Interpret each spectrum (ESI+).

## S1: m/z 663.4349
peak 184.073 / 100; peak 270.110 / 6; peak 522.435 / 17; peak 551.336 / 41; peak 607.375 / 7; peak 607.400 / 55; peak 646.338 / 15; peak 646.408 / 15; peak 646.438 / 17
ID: Precursor loses NH3 to 646.408. Candidate ion formulas, none certain: C33H63N2O11+ 0.18. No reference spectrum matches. Retention 149 s.

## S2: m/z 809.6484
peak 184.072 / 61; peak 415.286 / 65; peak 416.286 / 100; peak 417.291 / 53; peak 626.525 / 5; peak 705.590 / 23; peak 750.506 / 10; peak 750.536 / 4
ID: Best ion formula, uncertain: C47H90N2O6P+. This scan alone may not settle the call. Estimated probability 0.75. Retention 149 s.
Assigned peaks: 184.072 = C5H15NO4P+

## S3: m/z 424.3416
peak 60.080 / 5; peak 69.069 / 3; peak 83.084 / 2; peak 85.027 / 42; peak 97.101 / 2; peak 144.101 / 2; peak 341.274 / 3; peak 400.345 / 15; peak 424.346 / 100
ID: Low-mass fragments fit 97.101 C7H13+, 83.084 C6H11+, 69.069 C5H9+, 60.080 C3H10N+. No formula scored well. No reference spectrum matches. Retention 149 s.

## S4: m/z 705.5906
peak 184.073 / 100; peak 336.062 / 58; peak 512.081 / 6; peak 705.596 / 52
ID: Candidate ion formulas, none certain: C39H82N2O6P+ 0.08. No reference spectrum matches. Retention 149 s.

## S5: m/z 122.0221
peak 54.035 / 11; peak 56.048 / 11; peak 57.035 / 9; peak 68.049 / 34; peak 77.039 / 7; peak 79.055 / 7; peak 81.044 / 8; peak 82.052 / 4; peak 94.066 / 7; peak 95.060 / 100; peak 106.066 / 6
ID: Low-mass fragments fit 56.048 C3H6N+, 54.035 C3H4N+. No formula scored well. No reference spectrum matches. Retention 150 s.

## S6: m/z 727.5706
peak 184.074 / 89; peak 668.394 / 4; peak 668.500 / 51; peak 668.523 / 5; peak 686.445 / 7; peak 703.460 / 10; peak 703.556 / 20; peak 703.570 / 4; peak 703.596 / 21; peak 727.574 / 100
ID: Best ion formula, uncertain: C39H81N2NaO6P+. Another ion of the same compound would help confirm this. Estimated probability 0.79. Retention 150 s.
Assigned peaks: 727.574 = precursor; 668.500 = C36H72NNaO6P+ (C3H9N lost)

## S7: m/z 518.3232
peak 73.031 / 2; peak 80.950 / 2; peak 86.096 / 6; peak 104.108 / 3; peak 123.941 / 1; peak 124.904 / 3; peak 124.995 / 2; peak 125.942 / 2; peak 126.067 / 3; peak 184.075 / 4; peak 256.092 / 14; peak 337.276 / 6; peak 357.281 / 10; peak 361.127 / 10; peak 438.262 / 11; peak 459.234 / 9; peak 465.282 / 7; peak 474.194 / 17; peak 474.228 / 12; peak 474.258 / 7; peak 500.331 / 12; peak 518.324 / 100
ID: Low-mass fragments fit 104.108 C5H14NO+, 86.096 C5H12N+. No formula scored well. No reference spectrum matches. Retention 151 s.

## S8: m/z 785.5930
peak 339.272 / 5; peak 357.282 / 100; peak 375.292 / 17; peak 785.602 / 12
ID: Composition C48H81O8+; not identified further. Much of the strong signal is not assigned to this ion. Retention 151 s.

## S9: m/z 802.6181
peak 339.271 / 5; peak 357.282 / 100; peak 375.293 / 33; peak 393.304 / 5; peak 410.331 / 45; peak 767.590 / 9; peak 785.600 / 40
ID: Best ion formula, uncertain: C48H84NO8+. Estimated probability 0.83. Retention 151 s.

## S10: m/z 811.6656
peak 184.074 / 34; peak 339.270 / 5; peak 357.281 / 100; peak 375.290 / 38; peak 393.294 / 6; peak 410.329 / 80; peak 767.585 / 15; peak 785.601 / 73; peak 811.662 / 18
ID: Best ion formula, uncertain: C47H92N2O6P+. This scan alone may not settle the call. Retention 151 s.

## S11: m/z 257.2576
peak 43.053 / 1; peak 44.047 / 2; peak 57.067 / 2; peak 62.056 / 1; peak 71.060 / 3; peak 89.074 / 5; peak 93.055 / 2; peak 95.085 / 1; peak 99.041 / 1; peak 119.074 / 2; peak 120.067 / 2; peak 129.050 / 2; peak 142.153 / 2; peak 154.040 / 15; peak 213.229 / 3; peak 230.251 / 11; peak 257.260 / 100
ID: Low-mass fragments fit 71.060 C3H7N2+, 44.047 C2H6N+, 43.053 C3H7+. No formula scored well. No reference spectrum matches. Retention 151 s.

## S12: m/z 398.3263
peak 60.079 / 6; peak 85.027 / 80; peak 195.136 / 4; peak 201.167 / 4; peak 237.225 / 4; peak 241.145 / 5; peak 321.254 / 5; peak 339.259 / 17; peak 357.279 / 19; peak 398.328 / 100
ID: Best ion formula, uncertain: C23H44NO4+. This scan alone may not settle the call. Estimated probability 0.75. Retention 151 s.
Assigned peaks: 398.328 = precursor; 241.145 = C13H21O4+; 195.136 = C12H19O2+; 85.027 = C4H5O2+; 60.079 = C3H10N+

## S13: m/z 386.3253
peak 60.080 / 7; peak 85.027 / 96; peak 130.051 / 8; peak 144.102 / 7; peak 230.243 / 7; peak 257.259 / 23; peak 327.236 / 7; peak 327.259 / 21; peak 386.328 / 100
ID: Composition C22H44NO4+; not identified further. Likely class: Fatty Acyls. This scan alone may not settle the call. Estimated probability 0.95. Retention 153 s.
Assigned peaks: 386.328 = precursor; 144.102 = C7H14NO2+; 130.051 = C5H8NO3+; 85.027 = C4H5O2+; 60.080 = C3H10N+

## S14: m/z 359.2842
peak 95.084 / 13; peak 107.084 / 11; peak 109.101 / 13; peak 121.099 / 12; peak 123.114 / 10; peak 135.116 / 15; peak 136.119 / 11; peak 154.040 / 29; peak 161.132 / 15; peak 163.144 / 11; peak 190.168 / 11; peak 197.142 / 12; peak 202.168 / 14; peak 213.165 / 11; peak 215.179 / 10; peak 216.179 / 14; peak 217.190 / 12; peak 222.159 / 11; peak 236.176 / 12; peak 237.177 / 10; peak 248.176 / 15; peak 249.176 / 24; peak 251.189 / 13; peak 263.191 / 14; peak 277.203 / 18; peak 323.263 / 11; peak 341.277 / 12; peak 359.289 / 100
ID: Precursor loses 2 H2O to 323.263. Low-mass fragments fit 109.101 C8H13+. No formula scored well. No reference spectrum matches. Retention 153 s.

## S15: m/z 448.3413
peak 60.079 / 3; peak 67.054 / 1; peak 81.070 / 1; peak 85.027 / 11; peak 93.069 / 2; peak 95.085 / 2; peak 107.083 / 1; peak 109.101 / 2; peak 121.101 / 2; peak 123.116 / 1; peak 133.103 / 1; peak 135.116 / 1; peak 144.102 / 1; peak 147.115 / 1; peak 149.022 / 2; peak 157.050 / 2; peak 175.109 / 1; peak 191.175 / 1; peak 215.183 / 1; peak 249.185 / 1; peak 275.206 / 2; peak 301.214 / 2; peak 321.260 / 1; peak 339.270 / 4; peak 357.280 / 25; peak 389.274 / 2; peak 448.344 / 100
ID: Best ion formula, uncertain: C27H46NO4+. Estimated probability 0.80. Retention 154 s.
Assigned peaks: 448.344 = precursor; 357.280 = C24H37O2+ (C3H9NO2 lost); 339.270 = C24H35O+; 301.214 = C20H29O2+; 249.185 = C16H25O2+; 175.109 = C12H15O+; 157.050 = C7H9O4+; 149.022 = C8H5O3+; 147.115 = C11H15+; 144.102 = C7H14NO2+; 135.116 = C10H15+; 123.116 = C9H15+; 121.101 = C9H13+; 109.101 = C8H13+; 107.083 = C8H11+; 95.085 = C7H11+; 93.069 = C7H9+; 85.027 = C4H5O2+; 81.070 = C6H9+; 67.054 = C5H7+; 60.079 = C3H10N+

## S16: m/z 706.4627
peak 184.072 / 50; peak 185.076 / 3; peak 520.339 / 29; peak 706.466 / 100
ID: Likely formula C36H68NO10P ([M+H]+, ion C36H69NO10P+). Likely class: Glycerophospholipids. Estimated probability 0.80. Retention 154 s.
Assigned peaks: 706.466 = precursor; 184.072 = C5H15NO4P+

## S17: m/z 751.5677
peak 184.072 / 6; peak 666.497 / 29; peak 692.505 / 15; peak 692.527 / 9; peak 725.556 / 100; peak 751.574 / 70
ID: Best ion formula, uncertain: C41H81N2NaO6P+. Retention 154 s.

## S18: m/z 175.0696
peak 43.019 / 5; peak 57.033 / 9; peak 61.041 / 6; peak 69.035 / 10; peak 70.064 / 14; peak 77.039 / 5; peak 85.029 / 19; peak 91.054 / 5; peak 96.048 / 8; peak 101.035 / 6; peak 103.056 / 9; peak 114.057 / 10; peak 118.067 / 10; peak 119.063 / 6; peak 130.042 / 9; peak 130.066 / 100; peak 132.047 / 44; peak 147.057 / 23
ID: Low-mass fragments fit 70.064 C4H8N+, 57.033 C3H5O+. No formula scored well. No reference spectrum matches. Retention 155 s.

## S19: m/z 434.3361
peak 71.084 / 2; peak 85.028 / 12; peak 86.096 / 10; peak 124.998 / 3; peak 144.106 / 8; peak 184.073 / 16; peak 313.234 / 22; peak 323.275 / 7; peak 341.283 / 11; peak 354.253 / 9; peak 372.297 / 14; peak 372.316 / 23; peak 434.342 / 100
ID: Best ion formula, uncertain: C23H49NO4P+. Estimated probability 0.55. Retention 155 s.
Assigned peaks: 124.998 = C2H6O4P+; 86.096 = C5H12N+; 71.084 = C5H11+

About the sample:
Preparation in this study: UPLC-QTOF-MS of vinegar, positive mode.
Study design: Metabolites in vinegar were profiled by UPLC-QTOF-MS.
Run type: pooled QC
Method: positive mode UPLC-QTOF
Title: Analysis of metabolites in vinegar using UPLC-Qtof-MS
